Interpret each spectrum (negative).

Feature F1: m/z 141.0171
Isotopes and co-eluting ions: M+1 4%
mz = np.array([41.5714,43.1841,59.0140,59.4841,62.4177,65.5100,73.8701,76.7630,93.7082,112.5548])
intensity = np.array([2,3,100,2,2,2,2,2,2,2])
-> Ion formula probably C4H6NaO4-. Another ion of the same compound would help confirm this. Confidence 0.86. Observed at 18.4 min. Energy setting: 77.

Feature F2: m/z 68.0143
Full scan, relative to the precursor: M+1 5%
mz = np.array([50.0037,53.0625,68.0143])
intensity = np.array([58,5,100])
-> Mass differences fit H2O to 50.0037. Likely formula C3H3NO ([M-H]-, ion C3H2NO-). This scan alone may not settle the call. Confidence 0.83. Observed at 18.5 min. Energy setting: 77.

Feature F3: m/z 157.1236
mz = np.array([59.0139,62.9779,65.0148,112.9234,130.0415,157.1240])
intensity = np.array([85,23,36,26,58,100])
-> Likely formula C9H18O2 ([M-H]-, ion C9H17O2-). The spectrum may be mixed. Observed at 18.5 min. Energy setting: 77.

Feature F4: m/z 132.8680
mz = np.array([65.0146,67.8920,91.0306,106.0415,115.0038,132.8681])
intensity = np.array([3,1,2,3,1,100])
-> No formula scored well. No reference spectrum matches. Observed at 18.5 min. Energy setting: 77.

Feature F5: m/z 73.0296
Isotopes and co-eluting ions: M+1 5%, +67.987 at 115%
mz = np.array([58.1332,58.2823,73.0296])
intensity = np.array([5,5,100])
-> Composition C3H5O2-; not identified further. This scan alone may not settle the call. Observed at 18.5 min. Energy setting: 77.

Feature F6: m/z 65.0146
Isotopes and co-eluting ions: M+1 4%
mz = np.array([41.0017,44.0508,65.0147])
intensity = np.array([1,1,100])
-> Composition C3HN2-; not identified further. This scan alone may not settle the call. Observed at 18.4 min. Energy setting: 77.

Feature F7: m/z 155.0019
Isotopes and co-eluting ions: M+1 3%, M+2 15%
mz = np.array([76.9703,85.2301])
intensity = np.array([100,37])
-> Composition C3H7O5S-; not identified further. This scan alone may not settle the call. Confidence 0.91. Observed at 18.4 min. Energy setting: 77.
Candidates for C3H8O5S [M-H]-, with the chance of each: methyl 2,2-dihydroxyethanesulfonate, COS(=O)(=O)CC(O)O, p=12%; something else, p=88%

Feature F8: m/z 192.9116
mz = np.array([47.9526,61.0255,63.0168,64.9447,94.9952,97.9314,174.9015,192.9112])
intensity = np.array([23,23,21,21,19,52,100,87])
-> Reads as inorganic or metal-containing ion. This scan alone may not settle the call. Confidence 0.78. Observed at 18.5 min. Energy setting: 77.

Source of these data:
Instrument: Thermo Orbitrap Exploris 240
Run type: pooled QC
This injection: material: Bacterial cells
Title: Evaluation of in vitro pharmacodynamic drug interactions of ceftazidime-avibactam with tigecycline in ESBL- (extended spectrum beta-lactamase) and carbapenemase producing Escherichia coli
